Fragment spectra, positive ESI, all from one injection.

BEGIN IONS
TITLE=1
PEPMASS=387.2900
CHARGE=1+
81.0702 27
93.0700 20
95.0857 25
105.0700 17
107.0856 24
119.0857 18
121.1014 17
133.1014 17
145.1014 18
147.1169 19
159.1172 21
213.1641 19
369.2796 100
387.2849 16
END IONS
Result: Likely Cholic Acid, Methyl Ester, COC(=O)CCC(C)C1CCC2C3C(O)CC4CC(O)CCC4(C)C3CC(O)C12C (C25H42O5, [M+H-2H2O]+). Class: Steroids and steroid derivatives. Estimated probability 0.90. Elutes at 8.9 min.
Ranked candidates for C25H42O5 [M+H-2H2O]+: Cholic Acid, Methyl Ester, COC(=O)CCC(C)C1CCC2C3C(O)CC4CC(O)CCC4(C)C3CC(O)C12C: 0.90; other: 0.10
Peak assignments: 81.0702 C6H9+; 93.0700 C7H9+; 95.0857 C7H11+; 105.0700 C8H9+; 107.0856 C8H11+; 119.0857 C9H11+; 121.1014 C9H13+; 145.1014 C11H13+; 147.1169 C11H15+; 159.1172 C12H15+; 213.1641 C16H21+; 369.2796 C25H37O2+ loss of H2O

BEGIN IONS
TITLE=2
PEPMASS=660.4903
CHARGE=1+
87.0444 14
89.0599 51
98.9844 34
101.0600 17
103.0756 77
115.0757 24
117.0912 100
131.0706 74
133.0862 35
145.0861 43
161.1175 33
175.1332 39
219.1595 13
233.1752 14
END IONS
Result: Ion C32H70NO12+, likely [M+NH4]+ of C32H66O12; structure open. Estimated probability 0.90. Elutes at 9.0 min.
Peak assignments: 87.0444 C4H7O2+; 89.0599 C4H9O2+; 101.0600 C5H9O2+; 103.0756 C5H11O2+; 115.0757 C6H11O2+; 117.0912 C6H13O2+; 131.0706 C6H11O3+; 145.0861 C7H13O3+; 161.1175 C8H17O3+; 175.1332 C9H19O3+; 219.1595 C11H23O4+; 233.1752 C12H25O4+

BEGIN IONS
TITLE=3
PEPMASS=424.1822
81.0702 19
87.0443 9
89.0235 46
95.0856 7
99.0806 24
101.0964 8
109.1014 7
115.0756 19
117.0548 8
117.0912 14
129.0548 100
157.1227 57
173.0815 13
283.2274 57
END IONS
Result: Ion C17H30NO11+, likely [M+NH4]+ of C17H26O11; structure open. Class: Carboxylic acids and derivatives. Estimated probability 0.78. Elutes at 9.2 min.
Ranked candidates for C17H26O11 [M+NH4]+: C=CCOC(=O)OCCOCCOC(=O)OCCOCCOC(=O)OCC=C (in silico): 0.14; other: 0.86
Peak assignments: 81.0702 C6H9+; 87.0443 C4H7O2+; 89.0235 C3H5O3+; 95.0856 C7H11+; 99.0806 C6H11O+; 101.0964 C6H13O+; 109.1014 C8H13+; 115.0756 C6H11O2+; 117.0548 C5H9O3+; 117.0912 C6H13O2+; 129.0548 C6H9O3+; 157.1227 C9H17O2+; 173.0815 C8H13O4+

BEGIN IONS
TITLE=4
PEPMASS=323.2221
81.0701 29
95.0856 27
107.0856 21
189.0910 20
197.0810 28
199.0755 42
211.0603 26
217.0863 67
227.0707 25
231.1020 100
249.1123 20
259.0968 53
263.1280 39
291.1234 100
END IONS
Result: Tentative composition C19H31O4+. Some main peaks are unassigned, so the spectrum may be mixed. Elutes at 9.5 min.

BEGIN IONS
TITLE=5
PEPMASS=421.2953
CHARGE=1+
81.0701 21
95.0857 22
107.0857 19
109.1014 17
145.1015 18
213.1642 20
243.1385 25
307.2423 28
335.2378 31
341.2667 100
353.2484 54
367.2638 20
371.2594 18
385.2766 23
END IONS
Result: The ion is C25H41O5+. Class: Steroids and steroid derivatives. Estimated probability 1.00. Elutes at 9.5 min.
Peak assignments: 81.0701 C6H9+; 95.0857 C7H11+; 107.0857 C8H11+; 109.1014 C8H13+; 145.1015 C11H13+; 213.1642 C16H21+; 307.2423 C23H31+; 335.2378 C24H31O+ loss of CH10O4; 353.2484 C24H33O2+ loss of CH8O3; 367.2638 C25H35O2+ loss of 3 H2O; 371.2594 C24H35O3+ loss of CH6O2

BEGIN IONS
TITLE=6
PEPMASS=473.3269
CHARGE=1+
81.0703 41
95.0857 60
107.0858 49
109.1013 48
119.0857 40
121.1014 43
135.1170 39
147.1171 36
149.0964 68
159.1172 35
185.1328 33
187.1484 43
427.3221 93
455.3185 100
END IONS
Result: Ion C29H45O5+, likely [M+H]+ of C29H44O5; structure open. Estimated probability 0.83. Elutes at 9.6 min.
Peak assignments: 81.0703 C6H9+; 95.0857 C7H11+; 107.0858 C8H11+; 109.1013 C8H13+; 119.0857 C9H11+; 121.1014 C9H13+; 135.1170 C10H15+; 147.1171 C11H15+; 149.0964 C10H13O+; 159.1172 C12H15+; 185.1328 C14H17+; 187.1484 C14H19+; 427.3221 C28H43O3+ loss of CH2O2

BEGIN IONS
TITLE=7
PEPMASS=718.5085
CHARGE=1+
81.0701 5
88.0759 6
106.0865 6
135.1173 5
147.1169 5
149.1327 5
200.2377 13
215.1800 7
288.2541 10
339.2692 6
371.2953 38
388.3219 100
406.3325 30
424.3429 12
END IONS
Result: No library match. Formula candidates: C42H72NO6S+ (score 0.15, explains 100%). Small ions: 149.1327 C11H17+, 147.1169 C11H15+, 135.1173 C10H15+, 106.0865 C4H12NO2+, 88.0759 C4H10NO+, 81.0701 C6H9+. Elutes at 9.7 min.

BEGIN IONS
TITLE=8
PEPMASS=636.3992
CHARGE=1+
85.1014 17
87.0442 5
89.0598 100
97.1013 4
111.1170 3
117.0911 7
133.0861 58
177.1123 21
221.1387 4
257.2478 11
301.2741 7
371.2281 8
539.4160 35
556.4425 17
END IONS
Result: Likely CCCCCCCCCCCCOCCOCCOCCOCCOCCOCCOCCOCCOS(=O)(=O)O or a close isomer (C28H58O12S, [M+NH4]+). Class: Organic sulfuric acids and derivatives. Estimated probability 0.72. Elutes at 10.4 min.
Ranked candidates for C28H58O12S [M+NH4]+: CCCCCCCCCCCCOCCOCCOCCOCCOCCOCCOCCOCCOS(=O)(=O)O: 0.72; other: 0.28
Peak assignments: 85.1014 C6H13+; 87.0442 C4H7O2+; 89.0598 C4H9O2+; 97.1013 C7H13+; 117.0911 C6H13O2+; 177.1123 C8H17O4+; 221.1387 C10H21O5+; 257.2478 C16H33O2+; 301.2741 C18H37O3+; 371.2281 C16H35O9+; 539.4160 C28H59O9+ loss of H3NO3S

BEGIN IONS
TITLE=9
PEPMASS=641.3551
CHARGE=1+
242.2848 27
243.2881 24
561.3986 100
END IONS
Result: Tentatively CCCCCCCCCCCCOCCOCCOCCOCCOCCOCCOCCOCCOS(=O)(=O)O or a related isomer (C28H58O12S, [M+Na]+). Class: Organic sulfuric acids and derivatives. Another ion of the same compound would help confirm this. Estimated probability 0.67. Elutes at 10.4 min.
Peak assignments: 561.3986 C28H58NaO9+ loss of SO3

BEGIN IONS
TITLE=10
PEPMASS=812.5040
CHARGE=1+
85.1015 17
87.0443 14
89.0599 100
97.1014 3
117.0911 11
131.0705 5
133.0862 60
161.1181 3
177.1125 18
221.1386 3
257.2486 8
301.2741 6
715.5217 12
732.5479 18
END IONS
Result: Tentatively CCCCCCCCCCCCOCCOCCOCCOCCOCCOCCOCCOCCOCCOCCOCCOCCOS(=O)(=O)O or a related isomer (C36H74O16S, [M+NH4]+). Estimated probability 0.54. Elutes at 10.6 min.
Ranked candidates for C36H74O16S [M+NH4]+: CCCCCCCCCCCCOCCOCCOCCOCCOCCOCCOCCOCCOCCOCCOCCOCCOS(=O)(=O)O: 0.54; other: 0.46
Peak assignments: 85.1015 C6H13+; 87.0443 C4H7O2+; 89.0599 C4H9O2+; 117.0911 C6H13O2+; 131.0705 C6H11O3+; 177.1125 C8H17O4+; 257.2486 C16H33O2+; 301.2741 C18H37O3+; 715.5217 C36H75O13+ loss of H3NO3S

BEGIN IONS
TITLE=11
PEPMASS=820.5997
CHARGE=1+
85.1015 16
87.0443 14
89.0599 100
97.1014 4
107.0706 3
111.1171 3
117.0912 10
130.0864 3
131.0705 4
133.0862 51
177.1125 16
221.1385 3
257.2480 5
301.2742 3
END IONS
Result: Ion C40H86NO15+, likely [M+NH4]+ of C40H82O15; structure open. Estimated probability 0.85. Elutes at 10.8 min.
Ranked candidates for C40H82O15 [M+NH4]+: CCCCCCCCCCCCOCCOCCOCCOCCOCCOCCOCCOCCOCCOCCOCCOCCOCCOCCO: 0.30; other: 0.70
Peak assignments: 85.1015 C6H13+; 87.0443 C4H7O2+; 89.0599 C4H9O2+; 117.0912 C6H13O2+; 131.0705 C6H11O3+; 177.1125 C8H17O4+; 257.2480 C16H33O2+

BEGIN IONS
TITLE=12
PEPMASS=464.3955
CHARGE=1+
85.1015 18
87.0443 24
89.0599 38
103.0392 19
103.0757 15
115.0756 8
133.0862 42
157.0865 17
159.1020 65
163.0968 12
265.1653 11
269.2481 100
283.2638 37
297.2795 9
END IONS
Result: Ion C25H54NO6+, likely [M+NH4]+ of C25H50O6; structure open. Estimated probability 0.94. Elutes at 11.7 min.
Ranked candidates for C25H50O6 [M+NH4]+: CCCCCCCCCCCCCOCCOCCOCCOCC(=O)OCCCC (in silico): 0.10; other: 0.90
Peak assignments: 85.1015 C6H13+; 87.0443 C4H7O2+; 103.0392 C4H7O3+; 103.0757 C5H11O2+; 115.0756 C6H11O2+; 157.0865 C8H13O3+; 159.1020 C8H15O3+; 163.0968 C7H15O4+; 265.1653 C12H25O6+

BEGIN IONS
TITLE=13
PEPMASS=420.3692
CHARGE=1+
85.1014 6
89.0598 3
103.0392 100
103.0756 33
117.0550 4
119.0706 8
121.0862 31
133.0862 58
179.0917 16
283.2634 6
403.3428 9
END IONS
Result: Tentative composition C23H50NO5+. A better scan would help confirm this. Estimated probability 0.78. Elutes at 12.1 min.
Peak assignments: 85.1014 C6H13+; 103.0392 C4H7O3+; 103.0756 C5H11O2+; 119.0706 C5H11O3+; 121.0862 C5H13O3+; 179.0917 C7H15O5+; 403.3428 C23H47O5+ loss of NH3

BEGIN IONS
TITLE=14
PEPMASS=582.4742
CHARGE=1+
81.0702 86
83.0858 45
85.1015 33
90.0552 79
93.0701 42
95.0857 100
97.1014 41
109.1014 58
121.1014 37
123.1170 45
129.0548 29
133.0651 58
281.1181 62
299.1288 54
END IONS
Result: Tentative composition C34H64NO6+. This spectrum alone may not be enough to confirm it. Estimated probability 0.75. Elutes at 12.4 min.
Peak assignments: 81.0702 C6H9+; 83.0858 C6H11+; 85.1015 C6H13+; 90.0552 C3H8NO2+; 93.0701 C7H9+; 95.0857 C7H11+; 97.1014 C7H13+; 109.1014 C8H13+; 121.1014 C9H13+; 123.1170 C9H15+; 129.0548 C6H9O3+; 133.0651 C9H9O+

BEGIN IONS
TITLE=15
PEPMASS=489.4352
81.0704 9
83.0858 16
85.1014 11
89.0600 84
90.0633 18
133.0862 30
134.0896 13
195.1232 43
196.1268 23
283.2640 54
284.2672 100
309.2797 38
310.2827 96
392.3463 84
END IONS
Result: Tentative composition C28H58NO5+. What was isolated is the M+1 isotope of that ion. Elutes at 12.7 min.

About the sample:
Source given for the study: environmental samples
Acquired on: Q Exactive
Preparation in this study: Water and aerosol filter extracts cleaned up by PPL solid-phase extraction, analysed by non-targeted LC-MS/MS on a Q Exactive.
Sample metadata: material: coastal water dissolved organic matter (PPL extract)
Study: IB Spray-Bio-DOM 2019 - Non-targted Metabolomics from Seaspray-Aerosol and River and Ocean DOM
